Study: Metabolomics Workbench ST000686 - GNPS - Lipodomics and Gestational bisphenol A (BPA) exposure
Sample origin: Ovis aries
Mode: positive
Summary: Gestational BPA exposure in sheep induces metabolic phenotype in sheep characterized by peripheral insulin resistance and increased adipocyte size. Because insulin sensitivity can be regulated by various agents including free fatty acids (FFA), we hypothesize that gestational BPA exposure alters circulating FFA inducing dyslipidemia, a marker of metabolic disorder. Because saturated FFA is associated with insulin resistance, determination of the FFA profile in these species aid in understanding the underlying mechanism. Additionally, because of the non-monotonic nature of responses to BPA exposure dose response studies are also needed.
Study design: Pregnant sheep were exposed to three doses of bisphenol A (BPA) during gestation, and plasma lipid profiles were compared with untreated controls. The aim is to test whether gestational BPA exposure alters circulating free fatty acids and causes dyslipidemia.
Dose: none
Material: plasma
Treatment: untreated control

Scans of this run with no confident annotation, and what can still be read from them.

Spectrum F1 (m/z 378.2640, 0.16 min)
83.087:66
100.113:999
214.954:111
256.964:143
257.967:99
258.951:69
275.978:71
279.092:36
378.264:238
Ion C22H36NO4+, likely [M+H]+ of C22H35NO4; structure open. Likely class: Benzene and substituted derivatives. Estimated probability 0.83.
Annotated peaks: 100.113 = C6H14N+ | 378.264 = precursor

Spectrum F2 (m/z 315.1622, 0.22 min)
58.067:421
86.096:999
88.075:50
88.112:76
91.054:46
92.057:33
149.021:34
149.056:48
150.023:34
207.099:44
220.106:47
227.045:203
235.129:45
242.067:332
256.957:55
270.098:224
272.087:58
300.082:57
Small ions: 88.112 C5H14N+, 86.096 C5H12N+.

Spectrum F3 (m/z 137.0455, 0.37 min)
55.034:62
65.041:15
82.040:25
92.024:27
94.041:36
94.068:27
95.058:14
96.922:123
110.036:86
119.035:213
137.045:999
Ion C5H5N4O+, likely [M+H]+ of C5H4N4O; structure open. Estimated probability 0.73.
Structure candidates for C5H4N4O [M+H]+, most likely first: Allopurinol, Oc1ncnc2n[nH]cc12, p=0.25 | Hypoxanthine, Oc1ncnc2nc[nH]c12, p=0.16 | 1H-imidazo[1,5-a][1,3,5]triazin-2-one, O=c1ncn2cncc2[nH]1, p=0.04 | 2-Hydroxypurine, O=c1ncc2[nH]cnc2[nH]1, p=0.03 | other, p=0.52
Annotated peaks: 82.040 = C3H4N3+ loss of C2HNO | 92.024 = C4H2N3+ loss of CH3NO | 94.041 = C4H4N3+ loss of HNCO | 110.036 = C4H4N3O+ loss of HCN | 119.035 = C5H3N4+ loss of H2O | 137.045 = precursor

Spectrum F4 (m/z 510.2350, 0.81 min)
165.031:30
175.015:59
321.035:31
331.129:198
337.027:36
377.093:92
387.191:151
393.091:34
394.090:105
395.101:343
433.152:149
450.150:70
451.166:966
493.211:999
Losses from the precursor: NH3 to 493.211. Ranked ion formulas (unconfirmed): C29H33N3NaO4+ 0.12.

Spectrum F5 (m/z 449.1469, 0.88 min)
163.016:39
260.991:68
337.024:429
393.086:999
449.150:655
Losses from the precursor: C4H8 to 393.086. Ranked ion formulas (unconfirmed): C21H26N2O7P+ 0.13.

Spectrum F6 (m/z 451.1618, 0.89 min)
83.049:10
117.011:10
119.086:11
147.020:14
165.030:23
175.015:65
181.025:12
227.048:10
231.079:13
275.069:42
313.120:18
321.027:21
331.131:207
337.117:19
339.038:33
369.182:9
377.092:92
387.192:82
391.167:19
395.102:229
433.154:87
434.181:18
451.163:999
Losses from the precursor: C4H8 to 395.102. Ranked ion formulas (unconfirmed): C21H28N2O7P+ 0.31.

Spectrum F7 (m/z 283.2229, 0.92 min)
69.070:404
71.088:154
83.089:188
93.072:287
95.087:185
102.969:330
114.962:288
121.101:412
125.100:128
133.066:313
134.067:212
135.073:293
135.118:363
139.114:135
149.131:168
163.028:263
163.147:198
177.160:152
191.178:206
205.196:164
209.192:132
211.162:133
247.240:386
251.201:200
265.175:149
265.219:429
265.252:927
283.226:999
Small ions: 135.118 C10H15+, 95.087 C7H11+, 69.070 C5H9+.

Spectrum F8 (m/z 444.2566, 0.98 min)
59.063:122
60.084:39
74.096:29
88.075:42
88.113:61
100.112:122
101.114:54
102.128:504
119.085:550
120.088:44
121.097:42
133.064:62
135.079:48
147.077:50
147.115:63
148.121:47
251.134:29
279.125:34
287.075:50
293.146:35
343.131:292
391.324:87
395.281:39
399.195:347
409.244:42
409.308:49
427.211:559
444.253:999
Small ions: 119.085 C9H11+, 102.128 C6H16N+, 100.112 C6H14N+, 88.113 C5H14N+, 88.075 C4H10NO+, 74.096 C4H12N+.

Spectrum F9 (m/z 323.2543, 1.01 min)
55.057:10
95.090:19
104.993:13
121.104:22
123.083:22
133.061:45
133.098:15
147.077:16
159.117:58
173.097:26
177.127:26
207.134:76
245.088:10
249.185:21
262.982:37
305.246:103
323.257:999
Ranked ion formulas (unconfirmed): C18H36NaO3+ 0.10.

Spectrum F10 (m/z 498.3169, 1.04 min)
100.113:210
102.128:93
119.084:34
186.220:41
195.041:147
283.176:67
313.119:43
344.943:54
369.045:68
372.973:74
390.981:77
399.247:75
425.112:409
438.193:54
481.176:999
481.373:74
Small ions: 102.128 C6H16N+, 100.113 C6H14N+.

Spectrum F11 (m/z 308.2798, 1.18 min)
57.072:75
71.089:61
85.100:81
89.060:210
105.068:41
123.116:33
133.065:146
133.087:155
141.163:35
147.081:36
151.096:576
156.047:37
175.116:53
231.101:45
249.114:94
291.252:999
Ion formula probably C16H38NO4+. Estimated probability 0.69.
Structure candidates for C16H34O4 [M+NH4]+, most likely first: 2-[2-(2-decoxyethoxy)ethoxy]ethanol, CCCCCCCCCCOCCOCCOCCO, p=0.20 | 2-[2-[2-(3-methylnonoxy)ethoxy]ethoxy]ethanol, CCCCCCC(C)CCOCCOCCOCCO, p=0.04 | 2-[2-[2-(8-methylnonoxy)ethoxy]ethoxy]ethanol, CC(C)CCCCCCCOCCOCCOCCO, p=0.04 | 2-[2-[2-(2-methylnonoxy)ethoxy]ethoxy]ethanol, CCCCCCCC(C)COCCOCCOCCO, p=0.03 | other, p=0.69
Annotated peaks: 151.096 = C6H15O4+ | 291.252 = C16H35O4+ loss of NH3

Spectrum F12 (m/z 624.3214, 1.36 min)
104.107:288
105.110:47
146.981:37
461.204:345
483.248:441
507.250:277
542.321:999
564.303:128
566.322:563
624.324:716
Losses from the precursor: C2H4O2 to 564.303. Small ions: 104.107 C5H14NO+.

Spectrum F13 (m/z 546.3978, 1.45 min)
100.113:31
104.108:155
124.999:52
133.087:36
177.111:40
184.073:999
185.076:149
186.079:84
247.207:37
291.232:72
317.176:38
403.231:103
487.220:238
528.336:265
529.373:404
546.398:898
Losses from the precursor: NH3 to 529.373. Small ions: 104.108 C5H14NO+.

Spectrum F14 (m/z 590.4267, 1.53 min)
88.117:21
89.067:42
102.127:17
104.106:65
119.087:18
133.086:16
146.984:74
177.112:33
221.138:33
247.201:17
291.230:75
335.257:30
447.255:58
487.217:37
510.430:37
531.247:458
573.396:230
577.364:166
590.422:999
The ion is C31H60NO9+.

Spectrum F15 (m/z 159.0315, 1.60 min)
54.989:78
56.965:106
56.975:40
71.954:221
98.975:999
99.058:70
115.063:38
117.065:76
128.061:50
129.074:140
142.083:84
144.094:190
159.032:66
Likely inorganic or metal-containing ion. Estimated probability 0.80.

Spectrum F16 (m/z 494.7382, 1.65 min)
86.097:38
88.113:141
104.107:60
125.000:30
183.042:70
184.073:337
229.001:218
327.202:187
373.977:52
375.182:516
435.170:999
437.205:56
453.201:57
Small ions: 104.107 C5H14NO+, 88.113 C5H14N+.

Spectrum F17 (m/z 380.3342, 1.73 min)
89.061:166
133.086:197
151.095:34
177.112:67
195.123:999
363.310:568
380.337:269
[M+NH4]+ of C20H42O5; probably 3,6,9,12-Tetraoxatetracosan-1-ol, CCCCCCCCCCCCOCCOCCOCCOCCO or a near isomer. Likely class: Organooxygen compounds. Estimated probability 0.79.
Structure candidates for C20H42O5 [M+NH4]+, most likely first: 3,6,9,12-Tetraoxatetracosan-1-ol, CCCCCCCCCCCCOCCOCCOCCOCCO, p=0.79 | 2-[2-[2-[2-(3-methylundecoxy)ethoxy]ethoxy]ethoxy]ethanol, CCCCCCCCC(C)CCOCCOCCOCCOCCO, p=0.04 | other, p=0.17
Annotated peaks: 195.123 = C8H19O5+ | 363.310 = C20H43O5+ loss of NH3 | 380.337 = precursor

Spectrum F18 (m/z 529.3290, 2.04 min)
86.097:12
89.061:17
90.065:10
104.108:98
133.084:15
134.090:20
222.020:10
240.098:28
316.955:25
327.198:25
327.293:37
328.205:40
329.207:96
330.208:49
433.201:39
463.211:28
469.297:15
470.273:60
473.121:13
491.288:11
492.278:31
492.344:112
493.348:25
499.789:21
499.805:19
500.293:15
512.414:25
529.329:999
Small ions: 104.108 C5H14NO+, 89.061 C4H9O2+, 86.097 C5H12N+.

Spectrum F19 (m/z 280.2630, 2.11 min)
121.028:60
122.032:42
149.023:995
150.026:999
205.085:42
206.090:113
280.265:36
Ion formula probably C18H34NO+. The call may need more than this one scan. Much of the strong signal is not assigned to this ion.
